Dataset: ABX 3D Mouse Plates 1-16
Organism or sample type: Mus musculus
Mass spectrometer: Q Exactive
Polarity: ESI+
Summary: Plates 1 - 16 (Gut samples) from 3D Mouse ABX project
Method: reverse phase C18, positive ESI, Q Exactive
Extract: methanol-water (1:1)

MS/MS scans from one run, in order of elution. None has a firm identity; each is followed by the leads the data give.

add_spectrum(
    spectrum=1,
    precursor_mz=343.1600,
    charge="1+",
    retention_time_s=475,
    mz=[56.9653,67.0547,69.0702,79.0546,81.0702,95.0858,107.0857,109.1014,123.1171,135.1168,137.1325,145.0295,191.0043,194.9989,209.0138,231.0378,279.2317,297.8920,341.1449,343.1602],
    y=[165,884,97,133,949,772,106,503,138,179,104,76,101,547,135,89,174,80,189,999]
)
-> Ranked ion formulas (unconfirmed): C13H27O10+ (score 0.64, explains 70%). If right, neutral C13H26O10, [M+H]+. Assuming C13H27O10+: fragment formulas: 95.0858 C7H11+, 81.0702 C6H9+, 67.0547 C5H7+.

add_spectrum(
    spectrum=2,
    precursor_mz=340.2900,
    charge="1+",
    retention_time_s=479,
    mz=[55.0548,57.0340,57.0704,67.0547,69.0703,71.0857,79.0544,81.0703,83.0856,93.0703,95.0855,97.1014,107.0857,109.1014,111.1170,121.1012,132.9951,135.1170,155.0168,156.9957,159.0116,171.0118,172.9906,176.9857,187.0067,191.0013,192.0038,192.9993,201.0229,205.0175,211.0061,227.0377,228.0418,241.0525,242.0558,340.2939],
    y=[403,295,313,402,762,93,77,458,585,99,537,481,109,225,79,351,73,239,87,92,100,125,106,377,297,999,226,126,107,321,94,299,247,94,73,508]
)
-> Small ions: 121.1012 C9H13+, 97.1014 C7H13+, 95.0855 C7H11+, 83.0856 C6H11+, 81.0703 C6H9+, 69.0703 C5H9+, 67.0547 C5H7+, 55.0548 C4H7+.

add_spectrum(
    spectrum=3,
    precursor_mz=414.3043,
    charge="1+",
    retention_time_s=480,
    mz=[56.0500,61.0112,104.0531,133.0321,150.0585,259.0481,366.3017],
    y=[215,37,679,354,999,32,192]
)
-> Main product ions: 150.0585 C5H12NO2S+, 133.0321 C5H9O2S+, 104.0531 C4H10NS+. Probably FA 18:1 amide of methionine, C23H43NO3S, as [M+H]+.

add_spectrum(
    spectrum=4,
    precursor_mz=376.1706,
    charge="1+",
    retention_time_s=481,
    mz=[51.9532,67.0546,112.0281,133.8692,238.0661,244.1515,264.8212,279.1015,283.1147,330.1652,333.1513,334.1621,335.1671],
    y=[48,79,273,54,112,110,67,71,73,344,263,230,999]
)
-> Mass differences fit CH2O2 to 330.1652. Small ions: 67.0546 C5H7+.

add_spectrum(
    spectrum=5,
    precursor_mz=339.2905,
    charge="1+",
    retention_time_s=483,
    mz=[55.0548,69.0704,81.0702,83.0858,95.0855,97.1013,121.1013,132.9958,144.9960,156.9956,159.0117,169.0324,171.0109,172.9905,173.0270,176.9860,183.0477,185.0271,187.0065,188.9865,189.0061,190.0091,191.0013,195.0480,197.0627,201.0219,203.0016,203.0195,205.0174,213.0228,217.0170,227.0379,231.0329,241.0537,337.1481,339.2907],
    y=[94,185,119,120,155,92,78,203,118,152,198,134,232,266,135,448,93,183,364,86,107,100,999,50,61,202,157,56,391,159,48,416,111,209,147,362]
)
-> Best ion formula, uncertain: C21H39O3+. A better scan would help confirm this. Much of the strong signal is not assigned to this ion.

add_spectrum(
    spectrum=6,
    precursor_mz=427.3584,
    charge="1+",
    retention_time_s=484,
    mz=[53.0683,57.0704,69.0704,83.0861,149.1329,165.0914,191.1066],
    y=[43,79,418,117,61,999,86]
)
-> Fragment formulas: 165.0914 C10H13O2+, 83.0861 C6H11+, 69.0704 C5H9+. Ion C29H47O2+, likely [M+H]+ of C29H46O2; structure open. Class: Prenol lipids.
Chance of each structure for C29H46O2 [M+H]+: CC(C)=CCCC(C)=CCCC(C)CCCC1(C)CCc2c(C)c(O)c(C)c(C)c2O1 48%; other 52%

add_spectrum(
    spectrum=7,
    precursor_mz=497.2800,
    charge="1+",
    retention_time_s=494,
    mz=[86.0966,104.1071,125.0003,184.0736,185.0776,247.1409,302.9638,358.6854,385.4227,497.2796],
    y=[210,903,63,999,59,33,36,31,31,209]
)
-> Small ions: 104.1071 C5H14NO+, 86.0966 C5H12N+. Possible markers: 104.1071 (choline).

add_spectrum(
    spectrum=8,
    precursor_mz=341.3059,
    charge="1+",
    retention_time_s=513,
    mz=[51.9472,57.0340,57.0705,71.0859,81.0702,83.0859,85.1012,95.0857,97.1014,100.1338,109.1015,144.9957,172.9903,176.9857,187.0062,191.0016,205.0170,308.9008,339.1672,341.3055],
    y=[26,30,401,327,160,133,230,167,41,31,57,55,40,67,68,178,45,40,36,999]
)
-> Assigned ions: 85.1012 C6H13+, 71.0859 C5H11+, 57.0705 C4H9+. Probably MG 18:0, C21H42O4, as [M+H-H2O]+.

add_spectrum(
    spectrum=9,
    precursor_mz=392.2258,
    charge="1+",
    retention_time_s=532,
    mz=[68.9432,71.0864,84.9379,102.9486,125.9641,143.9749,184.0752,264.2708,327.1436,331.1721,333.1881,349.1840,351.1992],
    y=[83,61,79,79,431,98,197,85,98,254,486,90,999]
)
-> Ranked ion formulas (unconfirmed): C22H34NO3S+ (score 0.87, explains 70%). If right, neutral C22H33NO3S, [M+H]+. Assuming C22H34NO3S+: main product ions: 351.1992 C20H31O3S+, 333.1881 C20H29O2S+, 331.1721 C20H27O2S+, 184.0752 C12H10NO+, 143.9749 C4H2NO3S+, 125.9641 C4NO2S+.

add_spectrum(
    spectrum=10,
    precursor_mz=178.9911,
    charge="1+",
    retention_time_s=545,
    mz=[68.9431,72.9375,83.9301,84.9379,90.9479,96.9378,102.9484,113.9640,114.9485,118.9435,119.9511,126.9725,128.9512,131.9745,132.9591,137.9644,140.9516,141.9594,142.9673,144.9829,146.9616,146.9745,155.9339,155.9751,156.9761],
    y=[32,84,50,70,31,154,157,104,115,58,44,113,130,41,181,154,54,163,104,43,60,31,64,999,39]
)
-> Reads as inorganic or metal-containing ion.

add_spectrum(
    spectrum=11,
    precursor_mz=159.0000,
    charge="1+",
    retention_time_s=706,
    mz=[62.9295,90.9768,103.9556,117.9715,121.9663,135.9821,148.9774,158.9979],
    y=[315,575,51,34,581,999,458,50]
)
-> Reads as inorganic or metal-containing ion.

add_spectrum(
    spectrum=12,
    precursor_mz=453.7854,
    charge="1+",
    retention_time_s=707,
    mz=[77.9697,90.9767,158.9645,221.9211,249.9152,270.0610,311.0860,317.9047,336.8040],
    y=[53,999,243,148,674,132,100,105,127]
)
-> Reads as inorganic or metal-containing ion.

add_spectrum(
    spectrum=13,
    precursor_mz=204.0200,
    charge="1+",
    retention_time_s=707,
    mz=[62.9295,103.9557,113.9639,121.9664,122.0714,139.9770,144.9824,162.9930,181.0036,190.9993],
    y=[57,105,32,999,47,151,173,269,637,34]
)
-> Reads as metal adduct ion.

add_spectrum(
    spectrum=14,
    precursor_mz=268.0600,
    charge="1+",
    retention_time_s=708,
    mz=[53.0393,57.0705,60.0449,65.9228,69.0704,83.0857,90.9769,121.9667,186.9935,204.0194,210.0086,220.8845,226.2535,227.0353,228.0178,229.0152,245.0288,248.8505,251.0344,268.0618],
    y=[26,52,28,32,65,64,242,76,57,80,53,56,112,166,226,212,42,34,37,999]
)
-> Likely iron adduct ion: FeC9H16N4O2+.

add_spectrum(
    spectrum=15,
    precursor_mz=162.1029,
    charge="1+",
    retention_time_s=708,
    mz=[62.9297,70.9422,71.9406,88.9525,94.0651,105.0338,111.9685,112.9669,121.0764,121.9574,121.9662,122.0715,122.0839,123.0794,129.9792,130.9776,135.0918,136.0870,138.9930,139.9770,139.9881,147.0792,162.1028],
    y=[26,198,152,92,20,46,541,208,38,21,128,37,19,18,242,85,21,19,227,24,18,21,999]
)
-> Composition C9H12N3+; not identified further. A better scan would help confirm this. Much of the strong signal is not assigned to this ion.

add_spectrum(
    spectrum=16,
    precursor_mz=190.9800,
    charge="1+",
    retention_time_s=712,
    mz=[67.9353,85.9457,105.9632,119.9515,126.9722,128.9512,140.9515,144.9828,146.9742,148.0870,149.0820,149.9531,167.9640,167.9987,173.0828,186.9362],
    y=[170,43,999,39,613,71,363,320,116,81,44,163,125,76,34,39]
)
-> Reads as inorganic or metal-containing ion.
